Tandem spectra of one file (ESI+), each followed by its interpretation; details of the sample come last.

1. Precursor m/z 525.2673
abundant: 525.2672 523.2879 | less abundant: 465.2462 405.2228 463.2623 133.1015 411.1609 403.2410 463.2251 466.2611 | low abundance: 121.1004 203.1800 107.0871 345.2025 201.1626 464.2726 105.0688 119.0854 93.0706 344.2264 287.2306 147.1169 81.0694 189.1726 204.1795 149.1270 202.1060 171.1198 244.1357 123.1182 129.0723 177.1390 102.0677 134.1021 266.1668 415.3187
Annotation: Fragments with one fitting formula: 149.1270 C6H17N2O2+, 121.1004 C9H13+, 119.0854 C9H11+, 105.0688 C8H9+, 81.0694 C6H9+. Formula: undetermined. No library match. It comes off at 4.5 min.

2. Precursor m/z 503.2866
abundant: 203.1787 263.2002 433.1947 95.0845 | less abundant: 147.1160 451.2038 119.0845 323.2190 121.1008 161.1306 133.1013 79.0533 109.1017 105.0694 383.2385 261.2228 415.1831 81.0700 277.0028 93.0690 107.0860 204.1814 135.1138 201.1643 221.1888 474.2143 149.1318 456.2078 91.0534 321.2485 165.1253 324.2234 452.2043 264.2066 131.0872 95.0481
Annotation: Fragments with one fitting formula: 149.1318 C11H17+, 147.1160 C11H15+, 121.1008 C9H13+, 119.0845 C9H11+, 105.0694 C8H9+, 95.0845 C7H11+, 93.0690 C7H9+, 91.0534 C7H7+, 81.0700 C6H9+, 79.0533 C6H7+. Formula: undetermined. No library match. It comes off at 4.5 min.

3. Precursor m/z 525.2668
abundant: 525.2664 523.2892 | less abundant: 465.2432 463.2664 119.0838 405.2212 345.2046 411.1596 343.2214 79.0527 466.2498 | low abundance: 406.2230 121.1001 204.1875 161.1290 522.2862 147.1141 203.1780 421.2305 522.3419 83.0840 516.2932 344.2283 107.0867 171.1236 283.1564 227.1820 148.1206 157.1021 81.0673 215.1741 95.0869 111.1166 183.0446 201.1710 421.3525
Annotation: Composition C25H42NaO10+; not identified further. This ion alone may not settle the call. It comes off at 4.5 min.

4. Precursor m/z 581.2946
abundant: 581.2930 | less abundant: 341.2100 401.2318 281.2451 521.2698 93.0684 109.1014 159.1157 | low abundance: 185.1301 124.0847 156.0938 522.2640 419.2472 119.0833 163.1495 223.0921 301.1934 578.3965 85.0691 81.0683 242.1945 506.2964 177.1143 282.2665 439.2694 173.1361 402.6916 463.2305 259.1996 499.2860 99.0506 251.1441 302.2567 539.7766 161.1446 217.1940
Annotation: Tentative composition C30H45O11+. It comes off at 4.5 min.

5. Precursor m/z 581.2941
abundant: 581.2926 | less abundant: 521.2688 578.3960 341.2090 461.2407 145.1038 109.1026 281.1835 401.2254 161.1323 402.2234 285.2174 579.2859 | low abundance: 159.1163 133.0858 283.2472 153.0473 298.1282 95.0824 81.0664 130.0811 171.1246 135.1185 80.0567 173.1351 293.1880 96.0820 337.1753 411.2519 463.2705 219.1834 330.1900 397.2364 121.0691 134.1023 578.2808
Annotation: Tentative composition C30H45O11+. A better scan would help confirm this. It comes off at 4.5 min.

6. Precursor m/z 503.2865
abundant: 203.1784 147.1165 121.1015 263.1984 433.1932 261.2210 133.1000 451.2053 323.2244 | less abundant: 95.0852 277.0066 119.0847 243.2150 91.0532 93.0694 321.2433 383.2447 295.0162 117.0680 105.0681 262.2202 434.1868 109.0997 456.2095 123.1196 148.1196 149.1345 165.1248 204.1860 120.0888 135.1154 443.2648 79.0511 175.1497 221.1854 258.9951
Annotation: Fragments with one fitting formula: 147.1165 C11H15+, 135.1154 C10H15+, 133.1000 C10H13+, 119.0847 C9H11+, 95.0852 C7H11+, 93.0694 C7H9+, 91.0532 C7H7+. Commonly read as 91.0532 (benzyl or tropylium), though other structures fit. Formula: undetermined. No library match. It comes off at 4.5 min.

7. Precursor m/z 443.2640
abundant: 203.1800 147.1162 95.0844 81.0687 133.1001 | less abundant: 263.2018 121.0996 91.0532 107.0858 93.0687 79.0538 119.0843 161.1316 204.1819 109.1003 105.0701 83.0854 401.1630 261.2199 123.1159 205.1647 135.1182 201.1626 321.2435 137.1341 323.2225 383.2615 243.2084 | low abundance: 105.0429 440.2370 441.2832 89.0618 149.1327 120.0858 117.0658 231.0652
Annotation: Tentative composition C23H39O8+. (p = 0.56). It comes off at 4.5 min.
Possible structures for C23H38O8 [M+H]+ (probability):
  Cochliobolin E, CC(=O)OCC1C2C(COC3OC(CO)C(O)C(O)C3O)=C(C)C1(C)CCC2C(C)C, p=0.11
  not listed, p=0.89
Assigned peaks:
  79.0538 C6H7+
  81.0687 C6H9+
  83.0854 C6H11+
  91.0532 C7H7+
  93.0687 C7H9+
  95.0844 C7H11+
  105.0701 C8H9+
  107.0858 C8H11+
  109.1003 C8H13+
  119.0843 C9H11+
  121.0996 C9H13+
  123.1159 C9H15+
  133.1001 C10H13+
  147.1162 C11H15+
  161.1316 C12H17+
  201.1626 C15H21+
  243.2084 C18H27+
  261.2199 C18H29O+

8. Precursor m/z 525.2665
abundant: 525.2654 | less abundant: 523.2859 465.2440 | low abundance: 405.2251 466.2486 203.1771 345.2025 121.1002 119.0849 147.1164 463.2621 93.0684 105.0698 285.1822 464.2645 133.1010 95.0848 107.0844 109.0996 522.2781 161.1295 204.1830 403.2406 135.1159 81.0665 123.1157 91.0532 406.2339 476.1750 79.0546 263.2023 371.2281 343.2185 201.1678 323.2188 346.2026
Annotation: Composition C25H42NaO10+; not identified further. This ion alone may not settle the call. It comes off at 4.6 min.

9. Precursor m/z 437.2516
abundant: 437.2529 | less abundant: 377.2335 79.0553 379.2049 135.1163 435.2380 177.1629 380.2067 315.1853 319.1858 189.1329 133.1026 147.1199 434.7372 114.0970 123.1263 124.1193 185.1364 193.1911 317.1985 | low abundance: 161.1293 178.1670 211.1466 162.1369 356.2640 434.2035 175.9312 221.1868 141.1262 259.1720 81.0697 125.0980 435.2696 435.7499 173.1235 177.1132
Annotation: Fragments with one fitting formula: 135.1163 C10H15+, 81.0697 C6H9+. Formula: undetermined. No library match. It comes off at 4.5 min.

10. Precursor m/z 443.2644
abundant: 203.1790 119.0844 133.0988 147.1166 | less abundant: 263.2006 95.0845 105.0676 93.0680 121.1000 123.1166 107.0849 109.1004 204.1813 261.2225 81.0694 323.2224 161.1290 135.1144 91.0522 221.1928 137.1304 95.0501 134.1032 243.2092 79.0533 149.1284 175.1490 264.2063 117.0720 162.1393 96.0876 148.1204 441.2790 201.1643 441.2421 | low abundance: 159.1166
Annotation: Tentative composition C23H39O8+. (p = 0.56). It comes off at 4.6 min.
Possible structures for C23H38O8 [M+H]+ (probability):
  Cochliobolin E, CC(=O)OCC1C2C(COC3OC(CO)C(O)C(O)C3O)=C(C)C1(C)CCC2C(C)C, p=0.11
  not listed, p=0.89
Assigned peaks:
  79.0533 C6H7+
  81.0694 C6H9+
  95.0845 C7H11+
  107.0849 C8H11+
  109.1004 C8H13+
  119.0844 C9H11+
  121.1000 C9H13+
  123.1166 C9H15+
  147.1166 C11H15+
  159.1166 C12H15+
  203.1790 C15H23+
  243.2092 C18H27+

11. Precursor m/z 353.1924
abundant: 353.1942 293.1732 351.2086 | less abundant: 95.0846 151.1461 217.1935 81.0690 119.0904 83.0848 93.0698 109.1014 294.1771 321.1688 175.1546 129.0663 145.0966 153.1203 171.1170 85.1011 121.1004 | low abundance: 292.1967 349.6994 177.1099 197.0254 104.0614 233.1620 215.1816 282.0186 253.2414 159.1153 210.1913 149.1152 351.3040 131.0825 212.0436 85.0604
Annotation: Fragments with one fitting formula: 159.1153 C12H15+, 145.0966 C6H13N2O2+, 121.1004 C9H13+, 95.0846 C7H11+, 93.0698 C7H9+, 85.1011 C6H13+, 83.0848 C6H11+, 81.0690 C6H9+. Formula: undetermined. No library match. It comes off at 4.6 min.

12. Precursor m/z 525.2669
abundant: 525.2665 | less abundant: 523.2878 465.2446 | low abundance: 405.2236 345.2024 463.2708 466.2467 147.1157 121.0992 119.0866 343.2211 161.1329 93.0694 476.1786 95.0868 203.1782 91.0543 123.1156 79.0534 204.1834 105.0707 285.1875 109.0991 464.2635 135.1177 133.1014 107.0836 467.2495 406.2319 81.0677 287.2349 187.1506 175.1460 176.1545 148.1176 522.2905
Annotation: Tentative composition C25H42NaO10+. This ion alone may not settle the call. It comes off at 4.5 min.

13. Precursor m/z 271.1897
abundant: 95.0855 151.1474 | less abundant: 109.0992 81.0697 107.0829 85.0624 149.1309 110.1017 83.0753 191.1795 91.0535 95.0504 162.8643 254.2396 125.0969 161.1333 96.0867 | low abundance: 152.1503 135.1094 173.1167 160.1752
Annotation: Ion C15H27O4+, likely [M+H]+ of C15H26O4; structure open. A better scan would help confirm this. (p = 0.84). It comes off at 4.5 min.
Assigned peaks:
  81.0697 C6H9+
  91.0535 C7H7+
  95.0855 C7H11+
  149.1309 C11H17+
  151.1474 C11H19+
  173.1167 C9H17O3+ (loss of C6H10O)

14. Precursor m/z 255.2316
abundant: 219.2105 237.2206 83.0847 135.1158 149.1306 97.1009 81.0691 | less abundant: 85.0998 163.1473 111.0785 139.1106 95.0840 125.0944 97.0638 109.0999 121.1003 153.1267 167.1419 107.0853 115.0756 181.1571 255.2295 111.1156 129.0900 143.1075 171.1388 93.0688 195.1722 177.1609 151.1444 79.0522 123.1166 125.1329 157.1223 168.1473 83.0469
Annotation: Composition C16H31O2+; not identified further. (p = 1.00). It comes off at 4.6 min.
Assigned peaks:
  81.0691 C6H9+
  83.0847 C6H11+
  85.0998 C6H13+
  93.0688 C7H9+
  97.0638 C6H9O+
  97.1009 C7H13+
  107.0853 C8H11+
  109.0999 C8H13+
  111.1156 C8H15+
  115.0756 C6H11O2+
  121.1003 C9H13+
  123.1166 C9H15+
  125.0944 C8H13O+
  129.0900 C7H13O2+
  135.1158 C10H15+
  139.1106 C9H15O+
  153.1267 C10H17O+
  157.1223 C9H17O2+ (loss of C7H14)
  167.1419 C11H19O+ (loss of C5H12O)
  181.1571 C12H21O+ (loss of C4H10O)
  195.1722 C13H23O+ (loss of C3H8O)
  237.2206 C16H29O+ (loss of H2O)
  255.2295 C16H31O2+ (precursor)

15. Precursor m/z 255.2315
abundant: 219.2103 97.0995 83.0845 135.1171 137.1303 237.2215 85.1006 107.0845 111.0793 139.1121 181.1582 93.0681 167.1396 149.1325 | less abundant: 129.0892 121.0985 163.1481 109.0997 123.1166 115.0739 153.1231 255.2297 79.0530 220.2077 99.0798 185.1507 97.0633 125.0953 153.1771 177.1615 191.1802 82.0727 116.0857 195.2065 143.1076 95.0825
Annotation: Composition C16H31O2+; not identified further. A better scan would help confirm this. It comes off at 4.6 min.

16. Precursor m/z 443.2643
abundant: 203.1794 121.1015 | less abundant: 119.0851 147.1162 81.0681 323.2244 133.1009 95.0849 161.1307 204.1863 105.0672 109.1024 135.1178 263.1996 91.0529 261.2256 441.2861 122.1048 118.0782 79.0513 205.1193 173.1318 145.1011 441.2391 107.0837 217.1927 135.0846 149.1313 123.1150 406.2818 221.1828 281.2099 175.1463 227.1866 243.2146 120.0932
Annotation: Tentative composition C23H39O8+. A better scan would help confirm this. It comes off at 4.5 min.

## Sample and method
Source: Homo sapiens
MS platform: maXis
Study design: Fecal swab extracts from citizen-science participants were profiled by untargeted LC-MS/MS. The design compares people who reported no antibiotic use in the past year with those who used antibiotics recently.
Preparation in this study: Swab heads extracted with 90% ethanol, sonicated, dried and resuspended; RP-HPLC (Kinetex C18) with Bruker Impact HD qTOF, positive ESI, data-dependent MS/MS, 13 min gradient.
Run details: extract: 90% ethanol; method: RP C18 LC-MS/MS positive, maXis qTOF; material: feces (swab extract)
Study: AMG 500 antibiotics 09222016
